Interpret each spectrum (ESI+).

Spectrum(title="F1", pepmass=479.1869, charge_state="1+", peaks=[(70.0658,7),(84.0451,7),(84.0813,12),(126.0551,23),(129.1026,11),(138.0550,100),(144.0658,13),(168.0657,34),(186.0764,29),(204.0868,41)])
[M+H-H2O]+ of C19H32N2O13; probably (NAG)(NAM)-None, CC(=O)NC1C(OC2C(CO)OC(O)C(NC(C)=O)C2OC(C)C(=O)O)OC(CO)C(O)C1O or a near isomer. Likely class: Organooxygen compounds. Eluted at 0.5 min.
Candidates, with the chance of each: (NAG)(NAM)-None, CC(=O)NC1C(OC2C(CO)OC(O)C(NC(C)=O)C2OC(C)C(=O)O)OC(CO)C(O)C1O as [M+H-H2O]+ (0.48); (NAG)(anNAM)-None, CC(=O)NC1C(OC2C3COC(O3)C(NC(C)=O)C2OC(C)C(=O)O)OC(CO)C(O)C1O as [M+H]+ (0.07); beta-MurNAc-(1->4)-GlcpNAc, CC(=O)NC1C(O)OC(CO)C(OC2OC(CO)C(O)C(OC(C)C(=O)O)C2NC(C)=O)C1O as [M+H-H2O]+ (0.07); CC(=O)NC1C(OC(=O)C(C)OC2C(O)C(CO)OC(O)C2NC(C)=O)OC(CO)C(O)C1O as [M+H-H2O]+ (0.03); none of these (0.35)

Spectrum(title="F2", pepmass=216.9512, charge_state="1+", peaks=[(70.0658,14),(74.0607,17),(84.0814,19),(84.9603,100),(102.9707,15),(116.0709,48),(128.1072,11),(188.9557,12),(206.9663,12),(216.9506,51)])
Neutral losses: CO to 188.9557. Formula: undetermined. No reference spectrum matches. Eluted at 0.3 min.

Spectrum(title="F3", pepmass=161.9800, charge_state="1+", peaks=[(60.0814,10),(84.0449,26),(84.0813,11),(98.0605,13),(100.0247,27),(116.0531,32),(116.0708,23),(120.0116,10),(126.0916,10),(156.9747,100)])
Formula: undetermined. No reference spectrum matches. Eluted at 0.4 min.

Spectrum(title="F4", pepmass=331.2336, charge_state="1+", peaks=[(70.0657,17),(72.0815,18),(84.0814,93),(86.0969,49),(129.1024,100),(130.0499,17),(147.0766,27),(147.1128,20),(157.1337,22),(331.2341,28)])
[M+H]+ of C15H30N4O4; a weak lead is Lys-Ala-Leu, CC(C)CC(NC(=O)C(C)NC(=O)C(N)CCCCN)C(=O)O or something close to it. Likely class: Polypeptides. Eluted at 0.4 min.
Candidates for C15H30N4O4 [M+H]+, with the chance of each: Lys-Ala-Ile, CCC(C)C(NC(=O)C(C)NC(=O)C(N)CCCCN)C(=O)O (0.30); Lys-Ala-Leu, CC(C)CC(NC(=O)C(C)NC(=O)C(N)CCCCN)C(=O)O (0.12); Lys-Ile-Ala, CCC(C)C(NC(=O)C(N)CCCCN)C(=O)NC(C)C(=O)O (0.05); none of these (0.53)

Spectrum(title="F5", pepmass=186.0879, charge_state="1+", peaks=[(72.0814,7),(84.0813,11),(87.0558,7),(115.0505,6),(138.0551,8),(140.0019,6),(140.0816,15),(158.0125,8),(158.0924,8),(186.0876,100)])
Neutral losses: CO to 158.0924, CH2O2 to 140.0816. Ion formula probably C7H12N3O3+. A better scan would help confirm this. Eluted at 0.3 min.

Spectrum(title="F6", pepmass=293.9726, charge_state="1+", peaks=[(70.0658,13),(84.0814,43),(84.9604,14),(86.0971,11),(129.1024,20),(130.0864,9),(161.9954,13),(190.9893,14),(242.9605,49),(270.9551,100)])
By mass alone: 86.0971 C5H12N+, 84.0814 C5H10N+, 70.0658 C4H8N+. Formula: undetermined. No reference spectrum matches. Eluted at 0.3 min.

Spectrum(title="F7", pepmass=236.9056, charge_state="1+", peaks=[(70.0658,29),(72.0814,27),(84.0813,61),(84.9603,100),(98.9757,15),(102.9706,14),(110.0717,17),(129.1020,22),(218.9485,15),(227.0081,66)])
Formula: undetermined. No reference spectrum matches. Eluted at 0.3 min.

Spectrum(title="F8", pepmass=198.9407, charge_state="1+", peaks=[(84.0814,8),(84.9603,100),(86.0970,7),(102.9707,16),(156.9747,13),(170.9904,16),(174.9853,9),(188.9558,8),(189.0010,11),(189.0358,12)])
Reads as inorganic or metal-containing ion. A better scan would help confirm this. Eluted at 0.3 min.

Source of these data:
Organism or sample type: Homo sapiens
MS platform: Q Exactive
Study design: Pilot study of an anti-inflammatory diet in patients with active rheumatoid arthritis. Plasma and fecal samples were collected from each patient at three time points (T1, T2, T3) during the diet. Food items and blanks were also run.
Clinical group: rheumatoid arthritis
Time: visit T3
Material: feces
Method: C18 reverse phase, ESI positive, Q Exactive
Extract: methanol-water (1:1)
Treatment: anti-inflammatory diet
Data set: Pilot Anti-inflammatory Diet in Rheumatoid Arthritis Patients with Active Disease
Tags: rheumatoid arthritis, diet
